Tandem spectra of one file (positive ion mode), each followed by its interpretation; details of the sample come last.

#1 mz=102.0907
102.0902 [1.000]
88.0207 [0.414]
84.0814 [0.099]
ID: Ion formula C5H12NO+; adduct and structure open. A better scan would help confirm this. Retention 1.0 min.

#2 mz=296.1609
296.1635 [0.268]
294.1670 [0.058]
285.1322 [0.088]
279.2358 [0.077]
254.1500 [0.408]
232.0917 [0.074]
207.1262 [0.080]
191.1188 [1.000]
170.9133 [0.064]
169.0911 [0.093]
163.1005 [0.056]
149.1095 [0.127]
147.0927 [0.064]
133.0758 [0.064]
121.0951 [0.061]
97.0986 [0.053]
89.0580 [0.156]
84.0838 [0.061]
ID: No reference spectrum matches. Formula candidates: C14H22N3O4+ 0.09. Mass differences fit C2H2O to 254.1500. Retention 2.1 min.

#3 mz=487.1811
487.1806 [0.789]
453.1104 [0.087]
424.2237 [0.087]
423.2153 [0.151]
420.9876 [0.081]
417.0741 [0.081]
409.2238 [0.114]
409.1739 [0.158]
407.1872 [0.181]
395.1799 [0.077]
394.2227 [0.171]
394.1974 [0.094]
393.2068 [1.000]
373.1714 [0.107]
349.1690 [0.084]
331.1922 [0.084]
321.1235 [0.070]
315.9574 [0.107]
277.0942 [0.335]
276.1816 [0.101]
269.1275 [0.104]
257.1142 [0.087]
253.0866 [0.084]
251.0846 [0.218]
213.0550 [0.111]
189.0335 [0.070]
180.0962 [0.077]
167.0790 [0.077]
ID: Best ion formula, uncertain: C22H31O12+. Another ion of the same compound would help confirm this. Retention 2.3 min.

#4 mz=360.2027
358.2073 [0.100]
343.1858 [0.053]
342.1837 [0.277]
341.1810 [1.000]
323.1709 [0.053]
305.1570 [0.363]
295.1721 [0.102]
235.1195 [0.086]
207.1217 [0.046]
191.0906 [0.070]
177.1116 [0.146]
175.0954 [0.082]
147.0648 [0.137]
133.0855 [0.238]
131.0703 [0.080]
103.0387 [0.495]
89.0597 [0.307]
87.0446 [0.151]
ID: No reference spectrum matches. No confident formula. By mass alone: 103.0387 C4H7O3+, 89.0597 C4H9O2+, 87.0446 C4H7O2+. Retention 2.4 min.

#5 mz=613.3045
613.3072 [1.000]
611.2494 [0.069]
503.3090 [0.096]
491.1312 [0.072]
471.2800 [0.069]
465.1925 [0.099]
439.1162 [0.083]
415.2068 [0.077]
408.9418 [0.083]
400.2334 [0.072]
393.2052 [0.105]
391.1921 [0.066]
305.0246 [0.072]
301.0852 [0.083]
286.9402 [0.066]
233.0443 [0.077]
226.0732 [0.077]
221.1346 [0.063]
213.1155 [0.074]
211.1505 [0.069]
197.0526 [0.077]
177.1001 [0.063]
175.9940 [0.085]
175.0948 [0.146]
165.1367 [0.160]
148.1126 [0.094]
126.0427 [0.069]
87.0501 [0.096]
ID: Best ion formula, uncertain: C25H50NaO15+. Another ion of the same compound would help confirm this. Retention 2.6 min.

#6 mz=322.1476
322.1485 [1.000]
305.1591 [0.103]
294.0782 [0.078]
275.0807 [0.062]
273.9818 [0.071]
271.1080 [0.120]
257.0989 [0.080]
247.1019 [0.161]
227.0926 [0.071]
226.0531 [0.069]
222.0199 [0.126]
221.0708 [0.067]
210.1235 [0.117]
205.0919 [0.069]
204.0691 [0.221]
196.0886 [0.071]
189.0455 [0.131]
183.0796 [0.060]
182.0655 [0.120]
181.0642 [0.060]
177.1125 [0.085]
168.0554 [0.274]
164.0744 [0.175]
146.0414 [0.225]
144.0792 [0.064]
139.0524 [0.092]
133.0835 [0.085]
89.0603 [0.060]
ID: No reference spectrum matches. No confident formula. By mass alone: 89.0603 C4H9O2+. Retention 3.0 min.

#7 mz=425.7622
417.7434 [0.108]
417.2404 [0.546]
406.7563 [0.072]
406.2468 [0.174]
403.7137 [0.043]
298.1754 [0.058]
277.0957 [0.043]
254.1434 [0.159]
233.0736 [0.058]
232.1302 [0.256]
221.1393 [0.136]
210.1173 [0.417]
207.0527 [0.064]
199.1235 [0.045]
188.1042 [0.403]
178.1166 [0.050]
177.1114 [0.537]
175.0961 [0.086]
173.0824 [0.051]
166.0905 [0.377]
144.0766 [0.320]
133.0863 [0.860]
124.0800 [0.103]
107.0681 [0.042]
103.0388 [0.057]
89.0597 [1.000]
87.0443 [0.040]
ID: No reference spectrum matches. No confident formula. By mass alone: 103.0388 C4H7O3+, 89.0597 C4H9O2+. Retention 3.3 min.

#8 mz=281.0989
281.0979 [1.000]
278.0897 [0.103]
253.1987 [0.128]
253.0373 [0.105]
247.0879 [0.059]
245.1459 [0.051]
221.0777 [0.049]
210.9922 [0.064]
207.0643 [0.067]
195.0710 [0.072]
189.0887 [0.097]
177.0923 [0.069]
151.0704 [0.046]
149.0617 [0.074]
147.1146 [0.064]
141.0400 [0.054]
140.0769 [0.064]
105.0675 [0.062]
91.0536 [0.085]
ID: Best ion formula, uncertain: C12H18NaO6+. A better scan would help confirm this. Retention 3.8 min.

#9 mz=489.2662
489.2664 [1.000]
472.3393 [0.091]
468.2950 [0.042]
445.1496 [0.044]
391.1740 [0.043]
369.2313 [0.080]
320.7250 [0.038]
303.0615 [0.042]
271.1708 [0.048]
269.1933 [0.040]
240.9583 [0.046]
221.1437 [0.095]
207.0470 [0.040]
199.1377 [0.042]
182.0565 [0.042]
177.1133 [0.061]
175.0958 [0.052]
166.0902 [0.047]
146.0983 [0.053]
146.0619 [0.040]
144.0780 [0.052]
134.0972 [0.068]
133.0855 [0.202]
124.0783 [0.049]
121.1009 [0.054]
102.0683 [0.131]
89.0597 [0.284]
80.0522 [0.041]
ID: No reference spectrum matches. No confident formula. By mass alone: 134.0972 C9H12N+, 121.1009 C9H13+, 89.0597 C4H9O2+. Retention 4.0 min.

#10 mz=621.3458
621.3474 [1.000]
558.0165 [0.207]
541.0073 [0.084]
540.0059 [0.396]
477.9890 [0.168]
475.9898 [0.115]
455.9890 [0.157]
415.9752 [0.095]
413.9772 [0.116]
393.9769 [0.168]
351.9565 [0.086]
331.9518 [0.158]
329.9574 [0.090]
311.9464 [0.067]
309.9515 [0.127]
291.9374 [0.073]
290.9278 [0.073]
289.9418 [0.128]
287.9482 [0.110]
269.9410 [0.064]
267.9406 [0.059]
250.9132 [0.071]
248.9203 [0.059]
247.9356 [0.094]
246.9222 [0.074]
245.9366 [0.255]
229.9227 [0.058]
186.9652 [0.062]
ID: Best ion formula, uncertain: C28H54NaO13+. Another ion of the same compound would help confirm this. Some main peaks are unassigned, so the spectrum may be mixed. Retention 4.1 min.

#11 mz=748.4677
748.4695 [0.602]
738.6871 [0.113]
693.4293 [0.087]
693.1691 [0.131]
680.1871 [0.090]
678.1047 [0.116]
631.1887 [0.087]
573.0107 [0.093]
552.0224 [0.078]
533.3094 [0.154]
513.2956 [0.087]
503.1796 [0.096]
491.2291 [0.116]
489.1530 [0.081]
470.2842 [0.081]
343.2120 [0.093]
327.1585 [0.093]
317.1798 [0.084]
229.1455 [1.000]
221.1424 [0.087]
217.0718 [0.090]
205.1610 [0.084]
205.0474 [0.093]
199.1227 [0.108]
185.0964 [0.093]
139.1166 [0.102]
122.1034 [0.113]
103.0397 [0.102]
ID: Ion formula C34H70NO16+; adduct and structure open. A better scan would help confirm this. Retention 4.2 min.
Annotated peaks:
103.0397: C4H7O3+
185.0964: C13H13O+
217.0718: C9H13O6+
229.1455: C15H19NO+•
327.1585: C20H23O4+
343.2120: C18H31O6+
748.4695: C34H70NO16+ precursor

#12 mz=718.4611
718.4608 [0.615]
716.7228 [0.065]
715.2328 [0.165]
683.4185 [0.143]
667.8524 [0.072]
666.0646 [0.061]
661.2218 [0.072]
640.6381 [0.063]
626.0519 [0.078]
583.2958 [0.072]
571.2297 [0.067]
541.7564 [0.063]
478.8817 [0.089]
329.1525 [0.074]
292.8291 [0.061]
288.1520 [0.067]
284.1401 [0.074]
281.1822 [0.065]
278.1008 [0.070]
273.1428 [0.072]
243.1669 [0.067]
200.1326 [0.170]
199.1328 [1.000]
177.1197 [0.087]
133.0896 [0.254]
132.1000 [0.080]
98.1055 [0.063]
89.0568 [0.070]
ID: Best ion formula, uncertain: C33H68NO15+. A better scan would help confirm this. Retention 4.2 min.
Annotated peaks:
199.1328: C11H19O3+
278.1008: C14H16NO5+
329.1525: C23H21O2+
683.4185: C33H63O14+ (H2O + NH3 lost)
718.4608: C33H68NO15+ precursor

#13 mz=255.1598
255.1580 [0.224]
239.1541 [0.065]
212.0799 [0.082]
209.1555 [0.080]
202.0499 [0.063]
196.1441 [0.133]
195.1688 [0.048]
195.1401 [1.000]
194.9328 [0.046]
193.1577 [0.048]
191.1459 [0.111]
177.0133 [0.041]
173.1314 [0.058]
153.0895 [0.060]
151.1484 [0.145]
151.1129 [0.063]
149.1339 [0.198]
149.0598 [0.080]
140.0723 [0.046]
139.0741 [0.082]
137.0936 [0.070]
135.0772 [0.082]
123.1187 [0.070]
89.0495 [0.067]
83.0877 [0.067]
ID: Ion formula C14H23O4+; adduct and structure open. A better scan would help confirm this. Some main peaks are unassigned, so the spectrum may be mixed. Retention 4.5 min.

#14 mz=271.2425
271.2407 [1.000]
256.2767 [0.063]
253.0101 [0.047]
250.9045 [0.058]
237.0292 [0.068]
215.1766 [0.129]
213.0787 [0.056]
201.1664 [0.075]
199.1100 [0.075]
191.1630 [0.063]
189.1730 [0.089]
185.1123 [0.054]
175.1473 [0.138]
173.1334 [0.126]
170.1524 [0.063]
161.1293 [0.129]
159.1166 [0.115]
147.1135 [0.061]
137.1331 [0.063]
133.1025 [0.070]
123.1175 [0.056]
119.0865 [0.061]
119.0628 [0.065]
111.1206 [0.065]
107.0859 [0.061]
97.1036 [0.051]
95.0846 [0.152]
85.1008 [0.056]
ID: Best ion formula, uncertain: C20H31+. Retention 4.8 min.

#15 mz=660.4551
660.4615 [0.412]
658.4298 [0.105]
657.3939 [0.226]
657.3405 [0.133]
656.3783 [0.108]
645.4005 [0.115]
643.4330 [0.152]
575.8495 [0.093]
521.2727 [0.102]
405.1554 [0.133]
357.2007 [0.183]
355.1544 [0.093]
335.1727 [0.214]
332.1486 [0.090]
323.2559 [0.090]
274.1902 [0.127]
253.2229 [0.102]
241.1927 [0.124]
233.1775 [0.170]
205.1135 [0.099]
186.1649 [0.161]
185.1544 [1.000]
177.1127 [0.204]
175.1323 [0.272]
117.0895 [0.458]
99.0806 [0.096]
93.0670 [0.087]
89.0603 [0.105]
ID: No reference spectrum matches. No confident formula. By mass alone: 99.0806 C6H11O+, 89.0603 C4H9O2+. Retention 5.3 min.

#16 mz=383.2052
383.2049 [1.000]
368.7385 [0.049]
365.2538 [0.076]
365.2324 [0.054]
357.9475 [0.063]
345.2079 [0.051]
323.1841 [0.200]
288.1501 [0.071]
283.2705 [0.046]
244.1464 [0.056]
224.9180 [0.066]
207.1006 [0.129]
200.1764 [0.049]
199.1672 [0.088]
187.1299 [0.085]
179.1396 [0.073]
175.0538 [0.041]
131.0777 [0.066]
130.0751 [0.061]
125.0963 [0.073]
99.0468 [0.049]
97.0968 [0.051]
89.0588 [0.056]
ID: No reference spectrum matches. No confident formula. Mass differences fit C2H4O2 to 323.1841. By mass alone: 125.0963 C8H13O+, 89.0588 C4H9O2+. Retention 5.4 min.

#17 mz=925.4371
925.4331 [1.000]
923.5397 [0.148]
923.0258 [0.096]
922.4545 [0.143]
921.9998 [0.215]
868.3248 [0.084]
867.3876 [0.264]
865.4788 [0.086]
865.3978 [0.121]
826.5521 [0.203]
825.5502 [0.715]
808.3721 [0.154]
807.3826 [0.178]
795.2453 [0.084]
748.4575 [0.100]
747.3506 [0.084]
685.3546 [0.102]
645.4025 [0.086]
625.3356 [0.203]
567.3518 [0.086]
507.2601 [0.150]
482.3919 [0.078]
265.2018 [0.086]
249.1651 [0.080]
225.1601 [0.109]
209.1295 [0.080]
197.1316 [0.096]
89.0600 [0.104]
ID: Best ion formula, uncertain: C44H70NaO19+. A better scan would help confirm this. Retention 6.0 min.

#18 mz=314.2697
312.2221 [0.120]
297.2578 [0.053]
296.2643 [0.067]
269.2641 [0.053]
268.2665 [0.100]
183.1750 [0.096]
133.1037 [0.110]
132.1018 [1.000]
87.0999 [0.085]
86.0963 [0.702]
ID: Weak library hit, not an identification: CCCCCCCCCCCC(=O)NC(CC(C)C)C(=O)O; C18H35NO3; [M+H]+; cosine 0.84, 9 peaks. Formula candidates: C18H36NO3+ 0.90. Top candidate: [M+H]+ of C18H35NO3. Assuming C18H36NO3+: fragment formulas: 183.1750 C12H23O+, 132.1018 C6H14NO2+, 86.0963 C5H12N+. Retention 6.3 min.

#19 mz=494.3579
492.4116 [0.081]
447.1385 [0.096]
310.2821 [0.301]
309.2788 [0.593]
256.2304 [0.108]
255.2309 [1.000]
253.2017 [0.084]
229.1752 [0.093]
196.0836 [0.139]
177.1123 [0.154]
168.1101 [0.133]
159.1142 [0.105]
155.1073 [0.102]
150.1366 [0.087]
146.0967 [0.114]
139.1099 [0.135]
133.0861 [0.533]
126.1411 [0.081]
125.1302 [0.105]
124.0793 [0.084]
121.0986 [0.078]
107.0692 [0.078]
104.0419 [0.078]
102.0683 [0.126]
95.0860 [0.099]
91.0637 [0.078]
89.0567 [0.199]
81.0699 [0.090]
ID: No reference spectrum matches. No confident formula. By mass alone: 155.1073 C9H15O2+, 146.0967 C10H12N+, 107.0692 C4H11O3+, 95.0860 C7H11+, 81.0699 C6H9+. Retention 7.4 min.

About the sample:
Species: Homo sapiens
Mass spectrometer: maXis
Preparation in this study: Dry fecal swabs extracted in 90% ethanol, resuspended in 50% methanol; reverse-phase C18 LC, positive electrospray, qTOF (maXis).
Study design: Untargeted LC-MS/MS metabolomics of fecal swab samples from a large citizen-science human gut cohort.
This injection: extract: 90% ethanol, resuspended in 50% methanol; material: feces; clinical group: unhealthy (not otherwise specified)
Study: AmericanGut3K dataset
Keywords: Fecal
Repository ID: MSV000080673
